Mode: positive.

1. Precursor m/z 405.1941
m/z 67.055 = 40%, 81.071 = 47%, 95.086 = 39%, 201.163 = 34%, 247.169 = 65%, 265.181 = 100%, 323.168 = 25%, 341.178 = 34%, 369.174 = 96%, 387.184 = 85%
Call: Small ions: 95.086 C7H11+. Formula: undetermined. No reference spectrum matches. Eluted at 226 s.

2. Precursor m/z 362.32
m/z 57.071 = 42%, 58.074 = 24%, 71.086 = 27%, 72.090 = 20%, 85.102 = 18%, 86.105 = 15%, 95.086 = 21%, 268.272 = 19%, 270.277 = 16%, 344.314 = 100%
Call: Small ions: 95.086 C7H11+, 85.102 C6H13+. Formula: undetermined. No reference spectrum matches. Eluted at 367 s.

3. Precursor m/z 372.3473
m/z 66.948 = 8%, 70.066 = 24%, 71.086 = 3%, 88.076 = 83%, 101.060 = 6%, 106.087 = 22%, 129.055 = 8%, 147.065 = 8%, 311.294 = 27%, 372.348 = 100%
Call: Small ions: 129.055 C6H9O3+, 106.087 C4H12NO2+, 101.060 C5H9O2+, 88.076 C4H10NO+. Formula: undetermined. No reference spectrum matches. Eluted at 308 s.

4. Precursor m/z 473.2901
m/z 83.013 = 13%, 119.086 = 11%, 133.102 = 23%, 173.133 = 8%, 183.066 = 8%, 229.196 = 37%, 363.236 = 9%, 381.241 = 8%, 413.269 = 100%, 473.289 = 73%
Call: Small ions: 173.133 C13H17+, 133.102 C10H13+, 119.086 C9H11+. Formula: undetermined. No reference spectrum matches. Eluted at 286 s.

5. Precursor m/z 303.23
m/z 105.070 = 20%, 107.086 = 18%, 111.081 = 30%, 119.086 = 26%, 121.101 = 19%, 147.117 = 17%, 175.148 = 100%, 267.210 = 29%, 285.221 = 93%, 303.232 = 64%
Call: Small ions: 147.117 C11H15+, 121.101 C9H13+, 111.081 C7H11O+, 107.086 C8H11+. Formula: undetermined. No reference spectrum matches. Eluted at 241 s.

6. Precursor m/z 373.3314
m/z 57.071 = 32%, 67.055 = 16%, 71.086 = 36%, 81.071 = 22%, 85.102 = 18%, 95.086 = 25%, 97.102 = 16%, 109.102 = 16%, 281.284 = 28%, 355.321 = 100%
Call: Small ions: 109.102 C8H13+, 97.102 C7H13+, 95.086 C7H11+. Formula: undetermined. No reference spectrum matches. Eluted at 381 s.

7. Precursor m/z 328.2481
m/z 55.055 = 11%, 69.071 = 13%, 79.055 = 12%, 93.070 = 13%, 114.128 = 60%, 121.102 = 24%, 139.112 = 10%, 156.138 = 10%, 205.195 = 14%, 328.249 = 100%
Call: Small ions: 156.138 C9H18NO+, 139.112 C9H15O+, 121.102 C9H13+, 114.128 C7H16N+, 93.070 C7H9+. Formula: undetermined. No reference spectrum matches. Eluted at 228 s.

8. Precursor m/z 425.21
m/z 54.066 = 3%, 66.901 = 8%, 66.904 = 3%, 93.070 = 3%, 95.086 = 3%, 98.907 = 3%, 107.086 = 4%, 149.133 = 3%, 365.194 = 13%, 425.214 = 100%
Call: Small ions: 149.133 C11H17+, 95.086 C7H11+, 93.070 C7H9+. Formula: undetermined. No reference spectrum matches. Eluted at 308 s.

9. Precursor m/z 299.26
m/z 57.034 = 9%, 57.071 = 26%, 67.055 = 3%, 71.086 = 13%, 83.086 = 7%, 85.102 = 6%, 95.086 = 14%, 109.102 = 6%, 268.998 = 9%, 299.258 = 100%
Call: Small ions: 109.102 C8H13+, 95.086 C7H11+, 85.102 C6H13+, 83.086 C6H11+. Formula: undetermined. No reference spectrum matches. Eluted at 322 s.

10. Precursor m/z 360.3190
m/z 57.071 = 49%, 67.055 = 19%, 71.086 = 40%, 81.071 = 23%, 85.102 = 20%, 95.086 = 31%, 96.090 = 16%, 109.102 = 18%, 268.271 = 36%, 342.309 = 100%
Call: The ion is C21H43O4+. What was isolated is the M+1 isotope of that ion. (p = 0.97). Eluted at 369 s.

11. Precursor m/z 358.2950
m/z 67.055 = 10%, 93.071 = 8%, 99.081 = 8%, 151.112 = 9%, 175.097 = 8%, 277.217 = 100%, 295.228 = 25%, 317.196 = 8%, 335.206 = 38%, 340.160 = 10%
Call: Small ions: 151.112 C10H15O+, 99.081 C6H11O+, 93.071 C7H9+. Formula: undetermined. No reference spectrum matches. Eluted at 218 s.

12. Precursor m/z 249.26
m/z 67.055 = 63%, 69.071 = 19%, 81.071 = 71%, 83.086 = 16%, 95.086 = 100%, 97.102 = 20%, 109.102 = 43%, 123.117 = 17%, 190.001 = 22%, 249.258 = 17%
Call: Small ions: 123.117 C9H15+, 109.102 C8H13+, 97.102 C7H13+, 95.086 C7H11+. Formula: undetermined. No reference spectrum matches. Eluted at 368 s.

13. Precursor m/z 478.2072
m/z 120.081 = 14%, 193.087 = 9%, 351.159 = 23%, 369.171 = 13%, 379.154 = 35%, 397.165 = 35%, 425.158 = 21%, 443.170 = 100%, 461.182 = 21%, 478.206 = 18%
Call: Small ions: 120.081 C8H10N+. Formula: undetermined. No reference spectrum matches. Eluted at 220 s.

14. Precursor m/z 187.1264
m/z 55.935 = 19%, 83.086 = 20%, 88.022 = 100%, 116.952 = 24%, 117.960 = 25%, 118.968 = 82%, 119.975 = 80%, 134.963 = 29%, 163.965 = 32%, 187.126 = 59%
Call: Likely inorganic or metal-containing ion. (p = 0.80). Eluted at 315 s.

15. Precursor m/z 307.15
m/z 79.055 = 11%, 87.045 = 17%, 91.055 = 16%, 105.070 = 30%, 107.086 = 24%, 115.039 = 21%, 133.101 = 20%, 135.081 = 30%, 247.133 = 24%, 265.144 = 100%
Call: Small ions: 135.081 C9H11O+, 133.101 C10H13+, 115.039 C5H7O3+, 107.086 C8H11+, 105.070 C8H9+, 79.055 C6H7+. Formula: undetermined. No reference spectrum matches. Eluted at 235 s.

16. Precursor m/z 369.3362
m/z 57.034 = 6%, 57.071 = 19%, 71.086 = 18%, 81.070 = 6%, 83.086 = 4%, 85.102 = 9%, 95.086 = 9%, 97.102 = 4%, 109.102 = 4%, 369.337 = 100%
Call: Small ions: 109.102 C8H13+, 97.102 C7H13+, 95.086 C7H11+, 83.086 C6H11+, 81.070 C6H9+. Formula: undetermined. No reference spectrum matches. Eluted at 393 s.

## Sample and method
Species: Penicillium expansum
MS platform: Q Exactive Plus
Preparation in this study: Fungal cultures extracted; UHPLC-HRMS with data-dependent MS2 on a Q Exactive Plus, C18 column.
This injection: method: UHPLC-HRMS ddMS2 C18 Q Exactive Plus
Project: environmental fungi dataset 01
MassIVE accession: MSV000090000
